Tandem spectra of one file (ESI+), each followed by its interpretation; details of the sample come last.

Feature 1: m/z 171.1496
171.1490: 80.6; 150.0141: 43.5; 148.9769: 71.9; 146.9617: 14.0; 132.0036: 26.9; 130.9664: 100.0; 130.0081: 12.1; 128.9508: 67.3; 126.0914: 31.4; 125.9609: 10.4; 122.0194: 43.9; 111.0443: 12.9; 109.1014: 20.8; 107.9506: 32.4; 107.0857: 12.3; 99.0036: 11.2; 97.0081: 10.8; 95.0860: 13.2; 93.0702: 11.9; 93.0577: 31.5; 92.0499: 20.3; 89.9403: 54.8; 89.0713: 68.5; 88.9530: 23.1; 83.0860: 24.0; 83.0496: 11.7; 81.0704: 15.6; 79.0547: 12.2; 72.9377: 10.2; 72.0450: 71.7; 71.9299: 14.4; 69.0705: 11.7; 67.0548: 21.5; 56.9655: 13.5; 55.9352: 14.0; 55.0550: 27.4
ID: Losses from the precursor: C2H7N to 126.0914. Fragments with one fitting formula: 109.1014 C8H13+, 95.0860 C7H11+, 89.0713 C3H9N2O+, 83.0860 C6H11+, 83.0496 C5H7O+, 81.0704 C6H9+, 72.0450 C3H6NO+, 69.0705 C5H9+, 67.0548 C5H7+, 55.0550 C4H7+. Formula: undetermined. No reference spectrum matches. Retention 2.1 min.

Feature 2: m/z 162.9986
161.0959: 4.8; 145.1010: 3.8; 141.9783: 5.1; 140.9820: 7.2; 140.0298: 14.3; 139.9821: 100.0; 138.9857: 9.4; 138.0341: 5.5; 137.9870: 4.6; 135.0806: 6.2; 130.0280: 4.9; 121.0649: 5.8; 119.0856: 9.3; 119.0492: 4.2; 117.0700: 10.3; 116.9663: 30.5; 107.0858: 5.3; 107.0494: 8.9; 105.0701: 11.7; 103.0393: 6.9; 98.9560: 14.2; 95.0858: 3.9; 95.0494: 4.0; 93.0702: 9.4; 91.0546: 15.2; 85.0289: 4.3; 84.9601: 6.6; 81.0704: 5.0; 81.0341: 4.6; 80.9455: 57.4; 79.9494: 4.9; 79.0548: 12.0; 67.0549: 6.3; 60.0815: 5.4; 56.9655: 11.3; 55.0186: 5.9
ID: Reads as inorganic or metal-containing ion. This scan alone may not settle the call. Retention 2.1 min.

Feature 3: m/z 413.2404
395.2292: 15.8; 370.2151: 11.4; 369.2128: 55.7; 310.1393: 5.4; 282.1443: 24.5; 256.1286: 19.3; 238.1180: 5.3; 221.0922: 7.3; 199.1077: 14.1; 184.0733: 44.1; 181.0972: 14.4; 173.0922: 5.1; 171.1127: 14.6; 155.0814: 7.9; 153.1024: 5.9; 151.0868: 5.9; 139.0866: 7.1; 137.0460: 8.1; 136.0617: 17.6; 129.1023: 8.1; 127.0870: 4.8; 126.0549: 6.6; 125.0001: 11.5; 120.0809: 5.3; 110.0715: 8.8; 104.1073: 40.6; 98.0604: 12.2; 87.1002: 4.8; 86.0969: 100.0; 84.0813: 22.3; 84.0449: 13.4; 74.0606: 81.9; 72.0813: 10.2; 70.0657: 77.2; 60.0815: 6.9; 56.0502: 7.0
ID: Fragments with one fitting formula: 173.0922 C7H13N2O3+, 153.1024 C8H13N2O+, 151.0868 C8H11N2O+, 137.0460 C5H5N4O+, 120.0809 C8H10N+, 110.0715 C5H8N3+, 104.1073 C5H14NO+, 98.0604 C5H8NO+, 86.0969 C5H12N+, 84.0813 C5H10N+, 84.0449 C4H6NO+, 74.0606 C3H8NO+, 72.0813 C4H10N+, 70.0657 C4H8N+, 60.0815 C3H10N+, 56.0502 C3H6N+. Formula: undetermined. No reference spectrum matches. Retention 2.2 min.

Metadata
Organism: Mus musculus
Instrument: Q Exactive
Study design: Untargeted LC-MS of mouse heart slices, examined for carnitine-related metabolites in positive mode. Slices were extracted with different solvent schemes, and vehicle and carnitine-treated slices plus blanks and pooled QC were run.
Method: C8 column, positive mode, Q Exactive
Latitude and longitude as deposited: 35.19 N, 97.44 W
Material: heart slices
Extract: methanol-water (1:1)
Data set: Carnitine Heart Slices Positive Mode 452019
